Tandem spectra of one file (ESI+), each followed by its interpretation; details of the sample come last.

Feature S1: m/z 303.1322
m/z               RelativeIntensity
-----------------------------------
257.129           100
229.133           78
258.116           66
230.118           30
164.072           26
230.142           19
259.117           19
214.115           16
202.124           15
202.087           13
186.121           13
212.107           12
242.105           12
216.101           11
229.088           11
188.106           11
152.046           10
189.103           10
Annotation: C16H19N2O4+; most likely C16H18N2O4 as [M+H]+. No structure assigned. A better scan would help confirm this. Confidence 0.82. Retention 3.5 min.
Annotated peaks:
- 257.129 C15H17N2O2+ (loss of CH2O2)
- 230.118 C14H16NO2+ (loss of C2H3NO2)
- 229.133 C14H17N2O+ (loss of C2H2O3)
- 216.101 C13H14NO2+ (loss of C3H5NO2)
- 212.107 C14H14NO+ (loss of C2H5NO3)
- 202.124 C13H16NO+ (loss of C3H3NO3)
- 202.087 C12H12NO2+ (loss of C4H7NO2)
- 189.103 C11H13N2O+ (loss of C5H6O3)
- 188.106 C12H14NO+ (loss of C4H5NO3)
- 164.072 C9H10NO2+ (loss of C7H9NO2)

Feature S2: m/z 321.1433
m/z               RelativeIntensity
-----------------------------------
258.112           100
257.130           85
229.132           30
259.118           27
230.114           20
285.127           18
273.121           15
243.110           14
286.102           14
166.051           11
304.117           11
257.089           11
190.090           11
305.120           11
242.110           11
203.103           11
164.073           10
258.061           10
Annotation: C16H21N2O5+; most likely C16H20N2O5 as [M+H]+. No structure assigned. Confidence 0.75. Retention 3.5 min.
Annotated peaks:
- 304.117 C16H18NO5+ (loss of NH3)
- 273.121 C15H17N2O3+ (loss of CH4O2)
- 258.112 C15H16NO3+ (loss of CH5NO2)
- 257.130 C15H17N2O2+ (loss of CH2O2 + H2O)
- 257.089 C14H13N2O3+ (loss of C2H8O2)
- 229.132 C14H17N2O+ (loss of C2H4O4)
- 203.103 C8H15N2O4+ (loss of C8H6O)
- 166.051 C8H8NO3+ (loss of C8H13NO2)

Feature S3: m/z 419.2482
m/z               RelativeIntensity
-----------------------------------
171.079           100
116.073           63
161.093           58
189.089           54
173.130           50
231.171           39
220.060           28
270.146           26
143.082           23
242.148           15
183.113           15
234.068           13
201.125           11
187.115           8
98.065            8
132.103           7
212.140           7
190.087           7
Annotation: Tentatively CC(C)CC(NC(=O)C(NC(=O)C(NC(=O)C(N)CO)C(C)O)C(C)C)C(=O)O or a related isomer (C18H34N4O7, [M+H]+). Confidence 0.51. Retention 3.6 min.
Annotated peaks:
- 242.148 C11H20N3O3+ (loss of C7H15NO4)
- 231.171 C11H23N2O3+ (loss of C7H12N2O4)
- 220.060 C11H10NO4+ (loss of C7H25N3O3)
- 212.140 C10H18N3O2+
- 201.125 C9H17N2O3+
- 190.087 C11H12NO2+
- 183.113 C9H15N2O2+
- 173.130 C8H17N2O2+
- 161.093 C6H13N2O3+
- 143.082 C6H11N2O2+
- 132.103 C6H14NO2+
Candidates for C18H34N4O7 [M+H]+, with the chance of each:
- CC(C)CC(NC(=O)C(NC(=O)C(NC(=O)C(N)CO)C(C)O)C(C)C)C(=O)O (11%)
- CCC(C)C(NC(=O)C(NC(=O)C(NC(=O)C(N)CO)C(C)O)C(C)C)C(=O)O (in silico) (4%)
- not listed (85%)

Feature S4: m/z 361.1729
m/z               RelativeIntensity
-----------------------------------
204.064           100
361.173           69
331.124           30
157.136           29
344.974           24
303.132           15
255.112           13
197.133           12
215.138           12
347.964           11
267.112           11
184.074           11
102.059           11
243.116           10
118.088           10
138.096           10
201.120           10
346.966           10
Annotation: Best ion formula, uncertain: C14H25N4O7+. The call may need more than this one scan. Confidence 0.56. Retention 3.6 min.
Annotated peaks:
- 361.173 C14H25N4O7+ (precursor)
- 331.124 C12H19N4O7+ (loss of C2H6)
- 303.132 C11H19N4O6+ (loss of C3H6O)
- 243.116 C7H19N2O7+ (loss of C7H6N2)
- 215.138 C10H19N2O3+ (loss of C4H6N2O4)
- 204.064 C11H10NO3+ (loss of C3H15N3O4)

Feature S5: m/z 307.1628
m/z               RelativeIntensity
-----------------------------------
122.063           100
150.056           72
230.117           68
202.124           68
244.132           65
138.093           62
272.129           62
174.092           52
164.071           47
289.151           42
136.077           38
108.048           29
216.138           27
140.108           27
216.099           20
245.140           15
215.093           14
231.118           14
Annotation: Composition C16H23N2O4+; not identified further. Confidence 0.96. Retention 3.6 min.
Annotated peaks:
- 289.151 C16H21N2O3+ (loss of H2O)
- 272.129 C16H18NO3+ (loss of H2O + NH3)
- 244.132 C15H18NO2+ (loss of CH5NO2)
- 230.117 C14H16NO2+ (loss of C2H7NO2)
- 216.138 C14H18NO+ (loss of C2H5NO3)
- 216.099 C13H14NO2+ (loss of C3H9NO2)
- 202.124 C13H16NO+ (loss of C3H7NO3)
- 174.092 C11H12NO+ (loss of C5H11NO3)
- 164.071 C9H10NO2+ (loss of C7H13NO2)
- 150.056 C8H8NO2+ (loss of C8H15NO2)
- 140.108 C8H14NO+ (loss of C8H9NO3)
- 138.093 C8H12NO+ (loss of C8H11NO3)

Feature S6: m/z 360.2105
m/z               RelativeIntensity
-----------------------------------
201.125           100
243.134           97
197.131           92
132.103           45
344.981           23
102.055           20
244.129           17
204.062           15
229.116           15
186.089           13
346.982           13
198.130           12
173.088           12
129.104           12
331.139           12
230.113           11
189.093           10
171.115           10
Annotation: Best ion formula, uncertain: C16H30N3O6+. Confidence 0.71. Retention 3.7 min.
Annotated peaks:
- 244.129 C10H18N3O4+ (loss of C6H12O2)
- 243.134 C11H19N2O4+ (loss of C5H11NO2)
- 230.113 C9H16N3O4+ (loss of C7H14O2)
- 229.116 C10H17N2O4+ (loss of C6H13NO2)
- 201.125 C9H17N2O3+ (loss of C7H13NO3)
- 197.131 C15H17+ (loss of CH13N3O6)
- 189.093 C12H13O2+ (loss of C4H17N3O4)
- 186.089 C12H12NO+ (loss of C4H18N2O5)
- 171.115 C13H15+ (loss of C3H15N3O6)
- 102.055 C4H8NO2+
Candidates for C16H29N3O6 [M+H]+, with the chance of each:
- Val-Glu-Ile, CCC(C)C(NC(=O)C(CCC(=O)O)NC(=O)C(N)C(C)C)C(=O)O (6%)
- Val-Glu-Leu, CC(C)CC(NC(=O)C(CCC(=O)O)NC(=O)C(N)C(C)C)C(=O)O (5%)
- Ile-Glu-Val, CCC(C)C(N)C(=O)NC(CCC(=O)O)C(=O)NC(C(=O)O)C(C)C (4%)
- CCCC(N)C(=O)NC(CCC(=O)O)C(=O)NC(C(=O)O)C(C)CC (in silico) (3%)
- not listed (82%)

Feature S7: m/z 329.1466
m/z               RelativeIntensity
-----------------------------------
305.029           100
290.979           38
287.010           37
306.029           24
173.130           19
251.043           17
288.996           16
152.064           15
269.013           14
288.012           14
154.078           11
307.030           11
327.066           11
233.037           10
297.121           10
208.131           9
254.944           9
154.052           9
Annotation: Composition C16H22N2NaO4+; not identified further. Another ion of the same compound would help confirm this. Much of the strong signal is not assigned to this ion. Retention 3.7 min.

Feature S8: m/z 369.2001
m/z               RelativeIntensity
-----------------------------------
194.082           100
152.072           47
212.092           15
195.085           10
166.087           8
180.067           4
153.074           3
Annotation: Composition C21H30NaO4+; not identified further. Another ion of the same compound would help confirm this. Much of the strong signal is not assigned to this ion. Retention 3.7 min.

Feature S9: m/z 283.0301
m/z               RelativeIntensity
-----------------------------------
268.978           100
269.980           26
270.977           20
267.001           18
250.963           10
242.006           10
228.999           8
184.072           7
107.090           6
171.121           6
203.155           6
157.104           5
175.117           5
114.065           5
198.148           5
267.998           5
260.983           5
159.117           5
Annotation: Likely inorganic or metal-containing ion. A better scan would help confirm this. Confidence 0.68. Retention 3.7 min.

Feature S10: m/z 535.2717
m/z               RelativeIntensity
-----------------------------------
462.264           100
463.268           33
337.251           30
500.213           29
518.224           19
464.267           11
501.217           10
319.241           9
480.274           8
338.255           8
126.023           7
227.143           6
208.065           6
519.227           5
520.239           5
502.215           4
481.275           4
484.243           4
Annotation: Best ion formula, uncertain: C27H44NaO7S+. Another ion of the same compound would help confirm this. Confidence 0.71. Retention 3.9 min.

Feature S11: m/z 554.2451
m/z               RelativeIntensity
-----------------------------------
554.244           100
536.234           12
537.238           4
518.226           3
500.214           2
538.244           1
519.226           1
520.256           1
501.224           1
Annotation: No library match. Ranked ion formulas (unconfirmed): C23H40NO14+ (score 0.46, explains 94%). Mass differences fit H2O to 536.234, 2 H2O to 518.226, 3 H2O to 500.214. Retention 3.9 min.

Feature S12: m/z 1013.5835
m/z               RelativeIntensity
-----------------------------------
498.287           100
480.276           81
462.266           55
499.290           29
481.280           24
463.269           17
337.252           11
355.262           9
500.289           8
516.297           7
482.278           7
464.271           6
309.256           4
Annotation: Best ion formula, uncertain: C52H89N2O13S2+. Another ion of the same compound would help confirm this. Confidence 0.53. Retention 4.0 min.

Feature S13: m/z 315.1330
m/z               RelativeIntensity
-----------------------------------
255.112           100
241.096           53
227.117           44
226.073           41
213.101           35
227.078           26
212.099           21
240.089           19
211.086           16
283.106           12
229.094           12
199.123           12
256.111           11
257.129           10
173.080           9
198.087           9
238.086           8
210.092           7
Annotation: C17H19N2O4+; most likely C17H18N2O4 as [M+H]+. No structure assigned. Confidence 0.89. Retention 4.2 min.
Annotated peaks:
- 283.106 C16H15N2O3+ (loss of CH4O)
- 257.129 C15H17N2O2+ (loss of C2H2O2)
- 255.112 C15H15N2O2+ (loss of C2H4O2)
- 241.096 C14H13N2O2+ (loss of C3H6O2)
- 238.086 C15H12NO2+ (loss of C2H7NO2)
- 227.117 C14H15N2O+ (loss of C3H4O3)
- 213.101 C13H13N2O+ (loss of C4H6O3)
- 211.086 C13H11N2O+ (loss of C4H8O3)
- 210.092 C14H12NO+ (loss of C3H7NO3)
- 199.123 C13H15N2+ (loss of C4H4O4)
- 173.080 C8H13O4+ (loss of C9H6N2)

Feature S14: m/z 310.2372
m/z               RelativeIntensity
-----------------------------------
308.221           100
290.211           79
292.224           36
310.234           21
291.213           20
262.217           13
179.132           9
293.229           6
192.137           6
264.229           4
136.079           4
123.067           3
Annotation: Best ion formula, uncertain: C18H32NO3+. Retention 4.3 min.

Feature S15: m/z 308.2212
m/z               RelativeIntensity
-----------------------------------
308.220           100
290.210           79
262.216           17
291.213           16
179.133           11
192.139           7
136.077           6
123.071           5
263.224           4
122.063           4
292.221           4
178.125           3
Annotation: Tentatively O=C(O)CC1(CN2CC3(CCCCC3)CC2=O)CCCCC1 (C18H29NO3, [M+H]+). A better scan would help confirm this. Confidence 0.52. Retention 4.3 min.
Annotated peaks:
- 308.220 C18H30NO3+ (precursor)
- 290.210 C18H28NO2+ (loss of H2O)
- 262.216 C17H28NO+ (loss of CH2O2)
- 192.139 C12H18NO+ (loss of C6H12O2)
Candidates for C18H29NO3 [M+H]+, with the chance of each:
- O=C(O)CC1(CN2CC3(CCCCC3)CC2=O)CCCCC1 (52%)
- 1-hydroxy-12-(5-hydroxy-6-methylpyridin-2-yl)dodecan-6-one, Cc1nc(CCCCCCC(=O)CCCCCO)ccc1O (6%)
- not listed (42%)

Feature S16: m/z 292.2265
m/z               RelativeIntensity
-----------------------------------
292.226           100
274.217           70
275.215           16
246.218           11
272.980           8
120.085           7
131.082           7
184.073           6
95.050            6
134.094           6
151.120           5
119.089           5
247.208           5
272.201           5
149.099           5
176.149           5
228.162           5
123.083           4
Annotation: C18H30NO2+; most likely C18H29NO2 as [M+H]+. No structure assigned. Confidence 0.77. Retention 4.4 min.
Annotated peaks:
- 292.226 C18H30NO2+ (precursor)
- 274.217 C18H28NO+ (loss of H2O)
- 247.208 C17H27O+ (loss of CH3NO)
- 95.050 C6H7O+ (loss of C12H23NO)

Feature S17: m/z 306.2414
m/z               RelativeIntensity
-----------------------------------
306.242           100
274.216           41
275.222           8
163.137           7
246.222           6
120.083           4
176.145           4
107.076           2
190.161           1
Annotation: Best ion formula, uncertain: C19H32NO2+. Confidence 0.69. Retention 4.6 min.
Annotated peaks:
- 306.242 C19H32NO2+ (precursor)
- 274.216 C18H28NO+ (loss of CH4O)
- 246.222 C17H28N+ (loss of C2H4O2)
- 176.145 C12H18N+ (loss of C7H14O2)

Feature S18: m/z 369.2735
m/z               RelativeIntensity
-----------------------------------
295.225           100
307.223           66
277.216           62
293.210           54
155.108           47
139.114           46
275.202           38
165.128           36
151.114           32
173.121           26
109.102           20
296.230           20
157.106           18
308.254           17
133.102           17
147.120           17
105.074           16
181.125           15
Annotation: Best ion formula, uncertain: C20H37N2O4+. Another ion of the same compound would help confirm this. Confidence 0.56. Retention 4.7 min.
Annotated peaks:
- 307.223 C19H31O3+ (loss of CH6N2O)
- 295.225 C18H31O3+ (loss of C2H6N2O)
- 293.210 C18H29O3+ (loss of C2H8N2O)
- 277.216 C18H29O2+ (loss of C2H8N2O2)
- 275.202 C18H27O2+ (loss of C2H10N2O2)
- 165.128 C11H17O+
- 133.102 C10H13+
- 109.102 C8H13+

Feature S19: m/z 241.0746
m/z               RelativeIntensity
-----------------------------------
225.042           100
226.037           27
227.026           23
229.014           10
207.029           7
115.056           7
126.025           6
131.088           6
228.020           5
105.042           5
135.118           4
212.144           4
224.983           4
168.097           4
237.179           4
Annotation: Likely siloxane background ion. Confidence 0.95. Retention 4.7 min.

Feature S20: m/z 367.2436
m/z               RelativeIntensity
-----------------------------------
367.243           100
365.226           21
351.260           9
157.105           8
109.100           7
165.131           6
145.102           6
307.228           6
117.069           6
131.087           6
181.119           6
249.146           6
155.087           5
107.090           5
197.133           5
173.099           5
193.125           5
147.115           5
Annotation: Best ion formula, uncertain: C21H35O5+. The call may need more than this one scan. Retention 4.9 min.

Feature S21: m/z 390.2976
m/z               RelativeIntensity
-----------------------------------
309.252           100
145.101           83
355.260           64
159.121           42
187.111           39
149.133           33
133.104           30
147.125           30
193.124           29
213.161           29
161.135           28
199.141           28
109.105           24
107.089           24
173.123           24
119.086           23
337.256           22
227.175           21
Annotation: Best ion formula, uncertain: C24H40NO3+. Much of the strong signal is not assigned to this ion. Retention 4.9 min.

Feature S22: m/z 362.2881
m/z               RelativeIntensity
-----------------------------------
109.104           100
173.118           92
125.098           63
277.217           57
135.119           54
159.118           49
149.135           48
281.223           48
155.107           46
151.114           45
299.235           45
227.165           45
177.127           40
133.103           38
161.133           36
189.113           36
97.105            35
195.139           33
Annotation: Best ion formula, uncertain: C19H40NO5+. Much of the strong signal is not assigned to this ion. Retention 4.9 min.

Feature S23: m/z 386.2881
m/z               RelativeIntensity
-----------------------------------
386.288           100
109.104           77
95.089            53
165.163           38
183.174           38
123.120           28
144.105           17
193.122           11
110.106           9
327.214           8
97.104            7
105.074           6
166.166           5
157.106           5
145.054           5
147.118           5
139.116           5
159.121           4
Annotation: Best ion formula, uncertain: C21H40NO5+. A better scan would help confirm this. Retention 4.9 min.

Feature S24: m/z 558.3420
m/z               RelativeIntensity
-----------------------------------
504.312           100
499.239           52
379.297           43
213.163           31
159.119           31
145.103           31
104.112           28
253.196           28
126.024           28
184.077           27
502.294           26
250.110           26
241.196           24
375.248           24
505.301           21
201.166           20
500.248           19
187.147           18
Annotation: Tentatively CC(CCCC(C)C1CCC2C3C(O)CC4CC(O)CCC4(C)C3CC(O)C12C)C(=O)NCCS(=O)(=O)O or a related isomer (C29H51NO7S, [M+H]+). Class: Steroids and steroid derivatives. Confidence 0.50. Retention 4.9 min.
Annotated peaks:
- 505.301 C29H45O5S+ (loss of 2 H2O + NH3)
- 504.312 C29H46NO4S+ (loss of 3 H2O)
- 379.297 C27H39O+ (loss of C2H13NO6S)
- 250.110 C10H20NO4S+
- 213.163 C16H21+
- 201.166 C12H25S+
- 187.147 C14H19+
- 159.119 C9H19S+
- 145.103 C11H13+
Candidates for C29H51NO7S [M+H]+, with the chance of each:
- CC(CCCC(C)C1CCC2C3C(O)CC4CC(O)CCC4(C)C3CC(O)C12C)C(=O)NCCS(=O)(=O)O (26%)
- CC(CCCC(C)C1CCC2C3C(O)CC4CC(O)CC(O)C4(C)C3CCC12C)C(=O)NCCS(=O)(=O)O (8%)
- not listed (66%)

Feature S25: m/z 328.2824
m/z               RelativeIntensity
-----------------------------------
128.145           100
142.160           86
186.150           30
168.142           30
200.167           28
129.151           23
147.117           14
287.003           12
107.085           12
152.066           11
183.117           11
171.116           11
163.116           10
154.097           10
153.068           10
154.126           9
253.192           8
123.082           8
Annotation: Best ion formula, uncertain: C19H38NO3+. Much of the strong signal is not assigned to this ion. Retention 5.0 min.

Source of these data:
Source given for the study: animalia
Instrument: maXis
Preparation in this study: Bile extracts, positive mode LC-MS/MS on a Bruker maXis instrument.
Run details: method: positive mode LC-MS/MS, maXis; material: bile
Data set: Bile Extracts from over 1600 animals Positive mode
Keywords: Bile Acids, Animals, Bile Salts
Repository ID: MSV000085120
